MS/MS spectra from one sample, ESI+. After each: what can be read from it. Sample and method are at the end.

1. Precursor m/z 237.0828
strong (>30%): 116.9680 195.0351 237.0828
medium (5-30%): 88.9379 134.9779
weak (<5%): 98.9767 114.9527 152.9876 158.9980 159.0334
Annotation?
Probably not a sample metabolite as such: calcium adduct ion, CaC8H21O3S+. Confidence 0.93. Eluted at 5.2 min.

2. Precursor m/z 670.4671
strong (>30%): 385.2949 [C22H41O5+] 519.3671 [C31H51O6+] 653.4402 [C40H61O7+ (NH3 lost)] 670.4681 [C40H64NO7+ (precursor)]
medium (5-30%): 119.0842 239.2363 [C16H31O+] 501.3514 501.3723 515.4777 635.5257
weak (<5%): 129.0553 135.0813 221.2286 355.2885 367.2950 476.3308 519.4098 533.3354 533.5000 617.5219 635.4652 639.4420
Best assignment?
Best ion formula, uncertain: C40H64NO7+. Confidence 0.62. Eluted at 5.2 min.

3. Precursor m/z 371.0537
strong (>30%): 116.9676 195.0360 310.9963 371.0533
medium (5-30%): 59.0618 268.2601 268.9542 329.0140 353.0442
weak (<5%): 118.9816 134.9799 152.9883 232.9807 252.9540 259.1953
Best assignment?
Likely metal adduct ion. Confidence 0.78. Eluted at 5.3 min.

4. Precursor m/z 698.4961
strong (>30%): 413.3257 [C24H45O5+] 547.3972 [C33H55O6+] 681.4744 [C42H65O7+ (NH3 lost)] 698.5011 [C42H68NO7+ (precursor)]
medium (5-30%): 119.0853 [C9H11+] 267.2681 [C18H35O+] 395.3251 529.3801
weak (<5%): 135.0798 561.3950
Which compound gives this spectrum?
Best ion formula, uncertain: C42H68NO7+. Confidence 0.64. Eluted at 5.9 min.
Ranked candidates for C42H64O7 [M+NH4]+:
  0.23 CCCCCCCCCCCCCCCCCC(=O)OCC(O)C1OC(c2ccc(C)c(C)c2)OC2COC(c3ccc(C)c(C)c3)OC21
  0.77 not listed

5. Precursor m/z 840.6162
strong (>30%): 782.5699 [C44H81NO8P+ (C3H6O lost)]
medium (5-30%): 184.0729 [C5H15NO4P+] 655.5630 [C43H75O4+] 840.6100 [C47H87NO9P+ (precursor)]
What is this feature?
Best ion formula, uncertain: C47H87NO9P+. Another ion of the same compound would help confirm this. Confidence 0.53. Eluted at 6.4 min.

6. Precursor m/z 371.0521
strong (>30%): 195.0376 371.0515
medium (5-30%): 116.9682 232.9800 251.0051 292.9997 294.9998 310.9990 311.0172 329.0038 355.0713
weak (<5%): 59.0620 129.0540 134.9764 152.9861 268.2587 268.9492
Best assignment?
Likely metal adduct ion. This scan alone may not settle the call. Confidence 0.72. Eluted at 7.3 min.

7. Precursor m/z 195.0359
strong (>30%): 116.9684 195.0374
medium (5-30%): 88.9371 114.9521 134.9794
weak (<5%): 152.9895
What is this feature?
Likely inorganic or metal-containing ion. Confidence 0.80. Eluted at 7.8 min.

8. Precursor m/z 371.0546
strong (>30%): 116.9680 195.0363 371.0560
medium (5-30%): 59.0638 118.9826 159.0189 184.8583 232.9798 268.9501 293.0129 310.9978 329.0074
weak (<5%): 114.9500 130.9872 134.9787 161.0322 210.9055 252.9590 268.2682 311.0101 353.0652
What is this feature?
Likely metal adduct ion. Confidence 0.78. Eluted at 7.8 min.

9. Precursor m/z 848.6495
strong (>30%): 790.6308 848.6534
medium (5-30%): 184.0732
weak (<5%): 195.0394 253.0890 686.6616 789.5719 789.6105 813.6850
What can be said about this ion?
Best ion formula, uncertain: C50H91NO7P+. This scan alone may not settle the call. Eluted at 8.1 min.

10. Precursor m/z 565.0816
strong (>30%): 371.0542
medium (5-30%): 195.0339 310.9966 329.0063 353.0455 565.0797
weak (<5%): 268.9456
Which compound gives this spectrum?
Candidate ion formulas, none certain: C16H27N2O16P2+ (score 0.10, explains 100%). Eluted at 8.2 min.

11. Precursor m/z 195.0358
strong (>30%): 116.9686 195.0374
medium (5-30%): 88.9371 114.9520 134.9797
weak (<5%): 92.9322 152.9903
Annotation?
Likely inorganic or metal-containing ion. Confidence 0.80. Eluted at 8.2 min.

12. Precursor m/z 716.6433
strong (>30%): 681.6006 [C42H81O6+ (H2O + NH3 lost)]
medium (5-30%): 341.3046 [C21H41O3+] 415.3406 [C24H47O5+] 699.6109 [C42H83O7+ (NH3 lost)] 716.6384 [C42H86NO7+ (precursor)]
weak (<5%): 267.2678 607.5645 [C39H75O4+]
Identity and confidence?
Tentatively CCCCCCCCCCCCCCCCCC(=O)OCC(O)COCC(CO)OC(=O)CCCCCCCCCCCCCCCCC or a related isomer (C42H82O7, [M+NH4]+). Likely class: Glycerolipids. Confidence 0.53. Eluted at 8.4 min.
Ranked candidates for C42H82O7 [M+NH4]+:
  0.12 CCCCCCCCCCCCCCCCCC(=O)OCC(O)COCC(O)COC(=O)CCCCCCCCCCCCCCCCC
  0.07 CCCCCCCCCCCCCCCCCC(=O)OCC(COCC(O)CO)OC(=O)CCCCCCCCCCCCCCCCC
  0.06 CCCCCCCCCCCCCCCCCC(=O)OC(CO)COCC(CO)OC(=O)CCCCCCCCCCCCCCCCC
  0.04 CCCCCCCCCCCCCCCCCC(=O)OCC(O)COCC(CO)OC(=O)CCCCCCCCCCCCCCCCC
  0.03 CCCCCCCCCCCCCCCCCC(=O)OCC(COC(=O)CCCCCCCCCCCCCCCCC)OCC(O)CO (in silico)
  0.68 not listed

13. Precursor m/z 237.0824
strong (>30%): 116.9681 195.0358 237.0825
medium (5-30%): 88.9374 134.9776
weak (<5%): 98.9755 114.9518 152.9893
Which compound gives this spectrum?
Probably not a sample metabolite as such: calcium adduct ion, CaC8H21O3S+. Confidence 0.93. Eluted at 8.5 min.

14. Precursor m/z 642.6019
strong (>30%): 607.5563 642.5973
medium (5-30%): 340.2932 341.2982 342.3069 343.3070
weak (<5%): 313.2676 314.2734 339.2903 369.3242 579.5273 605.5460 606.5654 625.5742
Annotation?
Candidate ion formulas, none certain: C39H80NO5+ (score 0.66, explains 44%). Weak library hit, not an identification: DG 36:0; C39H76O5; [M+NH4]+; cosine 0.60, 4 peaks. Eluted at 8.5 min.

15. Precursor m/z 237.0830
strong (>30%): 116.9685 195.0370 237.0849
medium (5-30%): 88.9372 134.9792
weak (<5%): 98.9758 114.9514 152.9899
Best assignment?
Probably not a sample metabolite as such: calcium adduct ion, CaC8H21O3S+. Confidence 0.93. Eluted at 9.5 min.

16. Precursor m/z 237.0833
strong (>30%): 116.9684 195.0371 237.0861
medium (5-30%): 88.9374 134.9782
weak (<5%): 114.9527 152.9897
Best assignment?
Probably not a sample metabolite as such: calcium adduct ion, CaC8H21O3S+. Confidence 0.93. Eluted at 9.7 min.

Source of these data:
Species: Homo sapiens
Material: fasted plasma
Clinical group: healthy control
Method: positive mode QTOF
Title: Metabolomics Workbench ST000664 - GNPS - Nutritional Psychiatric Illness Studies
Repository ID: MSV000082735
